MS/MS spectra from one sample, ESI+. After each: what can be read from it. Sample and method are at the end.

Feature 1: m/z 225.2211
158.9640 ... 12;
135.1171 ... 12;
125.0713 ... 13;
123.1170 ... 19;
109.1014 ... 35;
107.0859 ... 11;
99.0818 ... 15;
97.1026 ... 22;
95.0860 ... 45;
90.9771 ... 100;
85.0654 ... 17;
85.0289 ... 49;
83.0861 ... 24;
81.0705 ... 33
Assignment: C15H29O+; most likely C15H28O as [M+H]+. No structure assigned. Retention time: 316 s.

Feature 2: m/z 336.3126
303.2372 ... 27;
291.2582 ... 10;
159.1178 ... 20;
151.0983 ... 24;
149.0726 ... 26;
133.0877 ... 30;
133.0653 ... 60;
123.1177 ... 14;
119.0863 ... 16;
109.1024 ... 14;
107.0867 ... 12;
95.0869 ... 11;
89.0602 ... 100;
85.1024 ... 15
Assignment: Tentative composition C18H42NO4+. This scan alone may not settle the call. Retention time: 317 s.

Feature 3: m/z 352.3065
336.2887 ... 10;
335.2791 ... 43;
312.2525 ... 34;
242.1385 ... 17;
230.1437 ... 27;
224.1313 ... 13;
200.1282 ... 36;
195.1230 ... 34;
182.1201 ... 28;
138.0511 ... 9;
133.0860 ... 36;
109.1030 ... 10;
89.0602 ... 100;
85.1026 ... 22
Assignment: Tentative composition C18H42NO5+. This scan alone may not settle the call. Retention time: 317 s.
Annotated peaks: m/z 335.2791 C18H39O5+ | m/z 195.1230 C8H19O5+

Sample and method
Listed for the study as a whole: Homo sapiens, environmental samples
Mass spectrometer: Orbitrap (Q-Exactive)
Preparation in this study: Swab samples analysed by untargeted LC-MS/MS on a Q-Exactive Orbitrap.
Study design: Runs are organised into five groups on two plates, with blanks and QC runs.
This injection: material: swab
